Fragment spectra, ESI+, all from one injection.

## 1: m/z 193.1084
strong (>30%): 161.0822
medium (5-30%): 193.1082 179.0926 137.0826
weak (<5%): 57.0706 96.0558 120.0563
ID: Ion C9H13N4O+, likely [M+H]+ of C9H12N4O; structure open. (p = 0.89). It comes off at 14.8 min.
Peak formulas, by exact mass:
m/z 193.1082 C9H13N4O+ precursor
m/z 179.0926 C8H11N4O+ (CH2 lost)
m/z 161.0822 C8H9N4+ (CH4O lost)
m/z 137.0826 C6H9N4+ (C3H4O lost)
m/z 57.0706 C4H9+ (C5H4N4O lost)

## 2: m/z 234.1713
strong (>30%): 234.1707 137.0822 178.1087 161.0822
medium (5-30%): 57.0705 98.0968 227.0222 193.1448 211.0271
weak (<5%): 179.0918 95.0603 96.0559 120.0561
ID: Ion C12H20N5+, likely [M+H]+ of C12H19N5; structure open. (p = 0.75). It comes off at 14.8 min.
Peak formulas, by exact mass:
m/z 234.1707 C12H20N5+ precursor
m/z 193.1448 C10H17N4+ (C2H3N lost)
m/z 178.1087 C8H12N5+ (C4H8 lost)
m/z 161.0822 C8H9N4+ (C4H11N lost)
m/z 137.0822 C6H9N4+ (C6H11N lost)
m/z 98.0968 C6H12N+ (C6H8N4 lost)
m/z 95.0603 C5H7N2+ (C7H13N3 lost)
m/z 57.0705 C4H9+ (C8H11N5 lost)

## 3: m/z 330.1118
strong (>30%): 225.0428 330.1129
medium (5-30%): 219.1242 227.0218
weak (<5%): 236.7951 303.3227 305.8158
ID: Reads as siloxane background ion. (p = 0.95). It comes off at 14.9 min.

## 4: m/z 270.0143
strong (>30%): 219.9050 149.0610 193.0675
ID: Reads as siloxane background ion. A better scan would help confirm this. (p = 0.93). It comes off at 15.0 min.

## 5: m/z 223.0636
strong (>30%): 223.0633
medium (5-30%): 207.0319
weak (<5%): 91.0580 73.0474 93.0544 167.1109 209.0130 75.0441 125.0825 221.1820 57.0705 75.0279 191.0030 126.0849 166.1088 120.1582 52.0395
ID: Reads as siloxane background ion. (p = 0.95). It comes off at 15.0 min.

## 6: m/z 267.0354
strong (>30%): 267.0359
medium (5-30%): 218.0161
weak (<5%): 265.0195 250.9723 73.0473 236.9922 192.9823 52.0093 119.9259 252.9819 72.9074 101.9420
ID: Reads as metal adduct ion. A better scan would help confirm this. (p = 0.95). It comes off at 15.1 min.

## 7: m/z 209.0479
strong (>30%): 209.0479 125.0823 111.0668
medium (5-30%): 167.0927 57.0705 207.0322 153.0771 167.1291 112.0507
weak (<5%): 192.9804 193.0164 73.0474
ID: By mass alone: 111.0668 C4H7N4+. Formula: undetermined. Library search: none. It comes off at 15.2 min.

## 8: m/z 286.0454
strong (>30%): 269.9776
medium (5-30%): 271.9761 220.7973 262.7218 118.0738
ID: Reads as inorganic or metal-containing ion. (p = 0.65). It comes off at 15.3 min.

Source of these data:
Instrument: Q Exactive HF
Study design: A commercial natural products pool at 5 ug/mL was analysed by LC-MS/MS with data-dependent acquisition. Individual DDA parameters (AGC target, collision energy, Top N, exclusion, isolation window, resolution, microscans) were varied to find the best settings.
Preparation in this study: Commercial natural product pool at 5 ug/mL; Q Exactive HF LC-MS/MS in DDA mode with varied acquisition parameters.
Sample metadata: material: commercial natural products pool; dose: 5 ug/mL; method: DDA, NCE 20
Dataset: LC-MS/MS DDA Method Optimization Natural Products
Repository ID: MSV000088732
